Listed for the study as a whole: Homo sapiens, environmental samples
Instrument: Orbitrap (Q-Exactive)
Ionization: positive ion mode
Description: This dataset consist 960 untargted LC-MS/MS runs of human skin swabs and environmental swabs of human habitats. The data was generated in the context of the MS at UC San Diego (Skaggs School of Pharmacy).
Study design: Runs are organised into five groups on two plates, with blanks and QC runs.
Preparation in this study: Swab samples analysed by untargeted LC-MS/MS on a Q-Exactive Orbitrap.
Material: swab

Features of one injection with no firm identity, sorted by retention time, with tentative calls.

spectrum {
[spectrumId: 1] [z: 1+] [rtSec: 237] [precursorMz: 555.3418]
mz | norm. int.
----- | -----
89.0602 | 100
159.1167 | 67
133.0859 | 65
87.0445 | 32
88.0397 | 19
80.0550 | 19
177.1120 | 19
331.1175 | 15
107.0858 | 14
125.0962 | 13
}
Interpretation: Low-mass fragments fit 159.1167 C12H15+, 125.0962 C8H13O+, 107.0858 C8H11+, 89.0602 C4H9O2+, 88.0397 C3H6NO2+, 87.0445 C4H7O2+. Often a marker: 89.0602 (polyethylene glycol unit); isomers are possible.

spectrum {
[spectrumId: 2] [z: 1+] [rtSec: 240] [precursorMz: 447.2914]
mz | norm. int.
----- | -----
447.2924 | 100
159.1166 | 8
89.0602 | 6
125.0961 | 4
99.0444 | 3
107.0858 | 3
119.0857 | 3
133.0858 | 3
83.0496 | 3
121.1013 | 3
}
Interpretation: Low-mass fragments fit 159.1166 C12H15+, 125.0961 C8H13O+, 121.1013 C9H13+, 119.0857 C9H11+, 107.0858 C8H11+, 99.0444 C5H7O2+, 89.0602 C4H9O2+, 83.0496 C5H7O+. Often a marker: 89.0602 (polyethylene glycol unit); isomers are possible.

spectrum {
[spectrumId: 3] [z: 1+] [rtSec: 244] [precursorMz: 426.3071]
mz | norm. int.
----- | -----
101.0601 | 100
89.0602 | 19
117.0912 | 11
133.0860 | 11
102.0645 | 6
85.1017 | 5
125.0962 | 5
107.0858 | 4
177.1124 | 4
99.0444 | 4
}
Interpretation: Low-mass fragments fit 117.0912 C6H13O2+, 101.0601 C5H9O2+, 89.0602 C4H9O2+, 85.1017 C6H13+. Often a marker: 89.0602 (polyethylene glycol unit); isomers are possible.

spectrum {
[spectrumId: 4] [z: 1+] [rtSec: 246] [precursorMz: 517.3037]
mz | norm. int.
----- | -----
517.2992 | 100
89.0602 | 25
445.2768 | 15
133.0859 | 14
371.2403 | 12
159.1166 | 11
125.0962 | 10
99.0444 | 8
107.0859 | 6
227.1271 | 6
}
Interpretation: Low-mass fragments fit 159.1166 C12H15+, 125.0962 C8H13O+, 107.0859 C8H11+, 99.0444 C5H7O2+, 89.0602 C4H9O2+. Often a marker: 89.0602 (polyethylene glycol unit); isomers are possible.

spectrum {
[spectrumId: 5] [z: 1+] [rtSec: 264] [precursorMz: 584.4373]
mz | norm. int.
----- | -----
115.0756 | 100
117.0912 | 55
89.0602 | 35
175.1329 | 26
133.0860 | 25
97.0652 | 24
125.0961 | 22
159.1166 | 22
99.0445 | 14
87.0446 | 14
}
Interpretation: Best ion formula, uncertain: C29H62NO10+. Another ion of the same compound would help confirm this. Confidence 0.81.
Peaks:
m/z 87.0446 C4H7O2+
m/z 89.0602 C4H9O2+
m/z 97.0652 C6H9O+
m/z 99.0445 C5H7O2+
m/z 115.0756 C6H11O2+
m/z 117.0912 C6H13O2+
m/z 125.0961 C8H13O+
m/z 159.1166 C12H15+
m/z 175.1329 C9H19O3+

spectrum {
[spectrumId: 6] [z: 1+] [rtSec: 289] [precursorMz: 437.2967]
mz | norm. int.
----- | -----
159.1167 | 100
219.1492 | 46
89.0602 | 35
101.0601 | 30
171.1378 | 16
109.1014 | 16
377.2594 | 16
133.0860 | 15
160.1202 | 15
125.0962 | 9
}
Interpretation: Low-mass fragments fit 159.1167 C12H15+, 125.0962 C8H13O+, 109.1014 C8H13+, 101.0601 C5H9O2+, 89.0602 C4H9O2+. Often a marker: 89.0602 (polyethylene glycol unit); isomers are possible.

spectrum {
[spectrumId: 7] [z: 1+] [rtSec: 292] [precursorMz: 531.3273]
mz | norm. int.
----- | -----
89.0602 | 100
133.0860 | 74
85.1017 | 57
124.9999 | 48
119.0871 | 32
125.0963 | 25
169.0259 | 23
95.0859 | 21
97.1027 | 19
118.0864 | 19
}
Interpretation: Low-mass fragments fit 125.0963 C8H13O+, 118.0864 C5H12NO2+, 95.0859 C7H11+, 89.0602 C4H9O2+, 85.1017 C6H13+. Often a marker: 89.0602 (polyethylene glycol unit); isomers are possible.

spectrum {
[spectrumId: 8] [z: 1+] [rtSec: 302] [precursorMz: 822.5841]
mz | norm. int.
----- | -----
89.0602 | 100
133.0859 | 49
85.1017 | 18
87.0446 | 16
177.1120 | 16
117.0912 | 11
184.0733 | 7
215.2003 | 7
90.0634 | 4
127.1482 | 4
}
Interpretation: Low-mass fragments fit 117.0912 C6H13O2+, 89.0602 C4H9O2+, 87.0446 C4H7O2+, 85.1017 C6H13+. Often a marker: 89.0602 (polyethylene glycol unit); isomers are possible.

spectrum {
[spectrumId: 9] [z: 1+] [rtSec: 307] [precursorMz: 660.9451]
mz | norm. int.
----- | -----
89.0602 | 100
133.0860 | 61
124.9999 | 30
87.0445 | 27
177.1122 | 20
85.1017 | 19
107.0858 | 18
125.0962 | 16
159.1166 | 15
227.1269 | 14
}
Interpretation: Low-mass fragments fit 159.1166 C12H15+, 125.0962 C8H13O+, 107.0858 C8H11+, 89.0602 C4H9O2+, 87.0445 C4H7O2+, 85.1017 C6H13+. Often a marker: 89.0602 (polyethylene glycol unit); isomers are possible.

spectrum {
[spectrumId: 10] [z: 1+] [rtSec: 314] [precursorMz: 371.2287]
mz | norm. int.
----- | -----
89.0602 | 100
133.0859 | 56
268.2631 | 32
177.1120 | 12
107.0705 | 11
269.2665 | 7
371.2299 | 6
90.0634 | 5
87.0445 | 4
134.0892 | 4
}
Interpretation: Likely Octaethylene glycol, OCCOCCOCCOCCOCCOCCOCCOCCO (C16H34O9, [M+H]+). Confidence 0.89.
Peaks:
m/z 87.0445 C4H7O2+
m/z 89.0602 C4H9O2+ (piece *CCOCCO)
m/z 107.0705 C4H11O3+ (piece *OCCOCCO)
m/z 371.2299 precursor
Candidates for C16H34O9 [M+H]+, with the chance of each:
Octaethylene glycol, OCCOCCOCCOCCOCCOCCOCCOCCO 89%
not listed 11%

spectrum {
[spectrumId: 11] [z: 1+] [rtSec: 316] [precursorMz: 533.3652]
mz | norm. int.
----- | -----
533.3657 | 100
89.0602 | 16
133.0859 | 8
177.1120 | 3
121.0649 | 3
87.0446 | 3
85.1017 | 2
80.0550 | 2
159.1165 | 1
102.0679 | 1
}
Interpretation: Tentatively CCCCCCCCCCOCCOCCOCCOCCOCCOCCOCCOCCO or a related isomer (C26H54O9, [M+Na]+). Likely class: Organooxygen compounds. Another ion of the same compound would help confirm this. Confidence 0.57.
Peaks:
m/z 85.1017 C6H13+
m/z 87.0446 C4H7O2+
m/z 89.0602 C4H9O2+
m/z 121.0649 C8H9O+
m/z 159.1165 C12H15+
m/z 533.3657 precursor

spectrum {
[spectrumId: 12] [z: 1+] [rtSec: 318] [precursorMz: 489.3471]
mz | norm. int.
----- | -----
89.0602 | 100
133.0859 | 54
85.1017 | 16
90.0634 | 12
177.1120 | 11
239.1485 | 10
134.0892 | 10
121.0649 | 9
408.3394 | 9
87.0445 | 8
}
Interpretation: Low-mass fragments fit 121.0649 C8H9O+, 89.0602 C4H9O2+, 87.0445 C4H7O2+, 85.1017 C6H13+. Often a marker: 89.0602 (polyethylene glycol unit); isomers are possible.

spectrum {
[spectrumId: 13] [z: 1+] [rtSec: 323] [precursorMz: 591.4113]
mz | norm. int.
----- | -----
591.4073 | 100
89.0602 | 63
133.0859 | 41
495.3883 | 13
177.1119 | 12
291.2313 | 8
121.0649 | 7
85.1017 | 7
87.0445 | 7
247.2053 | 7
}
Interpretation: Candidate ion formulas, none certain: C31H59O10+ (score 0.73, explains 80%). The first would be C31H58O10 as [M+H]+. Under C31H59O10+: fragment formulas: 495.3883 C26H55O8+, 291.2313 C19H31O2+, 247.2053 C17H27O+, 121.0649 C8H9O+, 89.0602 C4H9O2+, 87.0445 C4H7O2+, 85.1017 C6H13+.

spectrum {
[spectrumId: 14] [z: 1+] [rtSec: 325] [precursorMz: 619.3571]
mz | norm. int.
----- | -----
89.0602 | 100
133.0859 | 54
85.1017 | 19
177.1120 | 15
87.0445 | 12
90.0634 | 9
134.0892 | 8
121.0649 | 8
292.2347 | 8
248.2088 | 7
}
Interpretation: Low-mass fragments fit 121.0649 C8H9O+, 89.0602 C4H9O2+, 87.0445 C4H7O2+, 85.1017 C6H13+. Often a marker: 89.0602 (polyethylene glycol unit); isomers are possible.

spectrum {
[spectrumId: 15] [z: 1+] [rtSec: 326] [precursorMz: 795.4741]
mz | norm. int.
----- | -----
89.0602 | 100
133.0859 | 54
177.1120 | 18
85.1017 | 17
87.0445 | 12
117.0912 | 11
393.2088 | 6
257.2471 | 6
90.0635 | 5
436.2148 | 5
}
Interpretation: Ion C36H75O16S+, likely [M+H]+ of C36H74O16S; structure open. Confidence 0.84.
Peaks:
m/z 85.1017 C6H13+
m/z 87.0445 C4H7O2+
m/z 89.0602 C4H9O2+
m/z 117.0912 C6H13O2+
m/z 257.2471 C16H33O2+
m/z 393.2088 C22H33O4S+
Candidates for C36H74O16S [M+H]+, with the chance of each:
CCCCCCCCCCCCOCCOCCOCCOCCOCCOCCOCCOCCOCCOCCOCCOCCOS(=O)(=O)O 44%
not listed 56%

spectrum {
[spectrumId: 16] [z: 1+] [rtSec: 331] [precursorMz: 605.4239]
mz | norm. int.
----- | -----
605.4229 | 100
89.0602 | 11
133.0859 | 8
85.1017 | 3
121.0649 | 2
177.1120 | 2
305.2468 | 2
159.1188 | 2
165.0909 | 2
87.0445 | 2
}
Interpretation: Ion C30H62NaO10+, likely [M+Na]+ of C30H62O10; structure open. Another ion of the same compound would help confirm this. Confidence 0.87.
Peaks:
m/z 85.1017 C6H13+
m/z 87.0445 C4H7O2+
m/z 89.0602 C4H9O2+
m/z 121.0649 C8H9O+
m/z 165.0909 C10H13O2+
m/z 305.2468 C20H33O2+
m/z 605.4229 precursor

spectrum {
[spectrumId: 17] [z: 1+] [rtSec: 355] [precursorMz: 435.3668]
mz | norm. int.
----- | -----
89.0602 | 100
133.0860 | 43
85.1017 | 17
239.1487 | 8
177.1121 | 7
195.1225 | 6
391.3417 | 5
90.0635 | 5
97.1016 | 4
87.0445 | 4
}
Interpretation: Tentatively CCCCCCCCCCCCCCOCCOCCOCCOCCOCCO or a related isomer (C24H50O6, [M+H]+). Likely class: Organooxygen compounds. Confidence 0.57.
Peaks:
m/z 85.1017 C6H13+
m/z 97.1016 C7H13+
m/z 195.1225 C8H19O5+
m/z 239.1487 C10H23O6+
m/z 391.3417 C22H47O5+ (loss of C2H4O)
Candidates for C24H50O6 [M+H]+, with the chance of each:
CCCCCCCCCCCCCCOCCOCCOCCOCCOCCO 57%
not listed 43%

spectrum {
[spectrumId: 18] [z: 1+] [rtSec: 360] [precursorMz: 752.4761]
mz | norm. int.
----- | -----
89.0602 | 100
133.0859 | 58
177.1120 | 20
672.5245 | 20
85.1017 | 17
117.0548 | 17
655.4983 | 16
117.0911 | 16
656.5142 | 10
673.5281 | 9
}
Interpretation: Low-mass fragments fit 117.0911 C6H13O2+, 117.0548 C5H9O3+, 89.0602 C4H9O2+, 85.1017 C6H13+. Often a marker: 89.0602 (polyethylene glycol unit); isomers are possible.

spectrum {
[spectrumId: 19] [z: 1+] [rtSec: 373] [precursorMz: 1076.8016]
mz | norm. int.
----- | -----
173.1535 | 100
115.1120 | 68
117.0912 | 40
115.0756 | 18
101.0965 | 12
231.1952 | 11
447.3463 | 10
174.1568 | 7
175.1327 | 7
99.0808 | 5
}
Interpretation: Low-mass fragments fit 117.0912 C6H13O2+, 115.1120 C7H15O+, 115.0756 C6H11O2+, 101.0965 C6H13O+, 99.0808 C6H11O+.

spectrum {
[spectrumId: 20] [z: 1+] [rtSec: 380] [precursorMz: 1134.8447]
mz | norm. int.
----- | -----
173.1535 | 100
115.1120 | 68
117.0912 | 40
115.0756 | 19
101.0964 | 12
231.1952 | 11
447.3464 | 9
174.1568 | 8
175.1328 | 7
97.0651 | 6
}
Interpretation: Low-mass fragments fit 117.0912 C6H13O2+, 115.1120 C7H15O+, 115.0756 C6H11O2+, 101.0964 C6H13O+, 97.0651 C6H9O+.

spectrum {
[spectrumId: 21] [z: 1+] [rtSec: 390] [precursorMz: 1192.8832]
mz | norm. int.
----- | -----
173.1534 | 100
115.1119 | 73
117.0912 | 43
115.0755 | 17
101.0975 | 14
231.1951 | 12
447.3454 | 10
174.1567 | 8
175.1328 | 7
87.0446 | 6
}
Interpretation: Low-mass fragments fit 117.0912 C6H13O2+, 115.1119 C7H15O+, 115.0755 C6H11O2+, 87.0446 C4H7O2+.

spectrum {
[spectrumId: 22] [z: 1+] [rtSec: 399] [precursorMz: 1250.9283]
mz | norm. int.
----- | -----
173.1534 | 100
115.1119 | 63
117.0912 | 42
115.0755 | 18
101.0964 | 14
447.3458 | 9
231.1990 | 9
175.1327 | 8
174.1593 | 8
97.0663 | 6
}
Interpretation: Low-mass fragments fit 117.0912 C6H13O2+, 115.1119 C7H15O+, 115.0755 C6H11O2+, 101.0964 C6H13O+.

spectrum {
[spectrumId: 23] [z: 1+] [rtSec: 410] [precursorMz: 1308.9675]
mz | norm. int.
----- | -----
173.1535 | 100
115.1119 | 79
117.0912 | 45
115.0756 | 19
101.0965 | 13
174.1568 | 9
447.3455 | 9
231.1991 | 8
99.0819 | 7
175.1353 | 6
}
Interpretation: Low-mass fragments fit 117.0912 C6H13O2+, 115.1119 C7H15O+, 115.0756 C6H11O2+, 101.0965 C6H13O+.
